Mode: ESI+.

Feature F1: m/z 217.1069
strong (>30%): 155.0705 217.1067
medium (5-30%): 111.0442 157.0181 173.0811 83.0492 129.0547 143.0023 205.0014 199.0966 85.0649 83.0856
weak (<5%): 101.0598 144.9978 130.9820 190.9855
Ion C10H17O5+, likely [M+H]+ of C10H16O5; structure open. This scan alone may not settle the call. Retention 273 s.
Candidates, with the chance of each: Lactone G (AA-DEG), O=C1CCCCC(=O)OCCOCCO1 as [M+H]+ 17% | bis(2-hydroxyethyl) hexanedioate, O=C(CCCCC(=O)OCCO)OCCO as [M+H-H2O]+ 5% | not listed 78%
Assigned peaks: 83.0492: C5H7O+ | 83.0856: C6H11+ | 85.0649: C5H9O+ | 101.0598: C5H9O2+ | 111.0442: C6H7O2+ | 129.0547: C6H9O3+ | 155.0705: C8H11O3+ | 173.0811: C8H13O4+ | 199.0966: C10H15O4+ | 217.1067: C10H17O5+ precursor

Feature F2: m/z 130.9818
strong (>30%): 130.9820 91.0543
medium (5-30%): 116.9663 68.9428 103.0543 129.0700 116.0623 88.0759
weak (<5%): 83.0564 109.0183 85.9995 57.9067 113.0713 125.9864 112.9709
Formula: undetermined. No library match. Retention 273 s.

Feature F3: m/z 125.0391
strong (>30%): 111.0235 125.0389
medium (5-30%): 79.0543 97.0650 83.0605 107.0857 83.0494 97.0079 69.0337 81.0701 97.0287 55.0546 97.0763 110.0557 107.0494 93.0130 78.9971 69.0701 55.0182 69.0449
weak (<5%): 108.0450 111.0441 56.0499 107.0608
Precursor loses C2H4 to 97.0079. Formula: undetermined. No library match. Retention 280 s.

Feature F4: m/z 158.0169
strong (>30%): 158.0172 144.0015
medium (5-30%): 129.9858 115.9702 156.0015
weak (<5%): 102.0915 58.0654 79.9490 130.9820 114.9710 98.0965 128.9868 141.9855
Likely metal adduct ion. Retention 277 s.

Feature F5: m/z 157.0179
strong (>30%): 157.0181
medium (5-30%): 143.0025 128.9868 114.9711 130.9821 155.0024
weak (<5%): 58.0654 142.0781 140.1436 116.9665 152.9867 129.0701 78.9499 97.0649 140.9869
Precursor loses C2H4 to 128.9868, C3H6 to 114.9711. Formula: undetermined. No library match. Retention 282 s.

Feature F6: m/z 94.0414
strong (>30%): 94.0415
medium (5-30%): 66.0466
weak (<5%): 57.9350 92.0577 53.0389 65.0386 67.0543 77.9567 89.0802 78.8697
Precursor loses CO to 66.0466. Fragments with one fitting formula: 65.0386 C5H5+, 53.0389 C4H5+. Formula: undetermined. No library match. Retention 276 s.

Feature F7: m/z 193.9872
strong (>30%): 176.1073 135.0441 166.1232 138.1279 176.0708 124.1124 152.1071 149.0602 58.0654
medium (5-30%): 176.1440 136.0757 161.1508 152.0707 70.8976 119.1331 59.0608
Formula: undetermined. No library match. Retention 273 s.

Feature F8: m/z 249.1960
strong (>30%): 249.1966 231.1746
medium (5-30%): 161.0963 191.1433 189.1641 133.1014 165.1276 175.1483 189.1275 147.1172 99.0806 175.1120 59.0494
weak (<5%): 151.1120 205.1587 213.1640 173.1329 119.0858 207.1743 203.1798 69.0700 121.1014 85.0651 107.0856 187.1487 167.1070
Fragments with one fitting formula: 173.1329 C13H17+, 165.1276 C11H17O+, 151.1120 C10H15O+, 147.1172 C11H15+, 133.1014 C10H13+, 121.1014 C9H13+, 119.0858 C9H11+, 99.0806 C6H11O+, 69.0700 C5H9+, 59.0494 C3H7O+. Formula: undetermined. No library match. Retention 282 s.

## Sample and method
Mass spectrometer: Q Exactive HF
Extract: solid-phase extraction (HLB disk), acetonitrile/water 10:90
Material: river surface water
Setting: river, Luxembourg monitoring
Method: LC-HRMS Q Exactive HF, positive mode
Dataset: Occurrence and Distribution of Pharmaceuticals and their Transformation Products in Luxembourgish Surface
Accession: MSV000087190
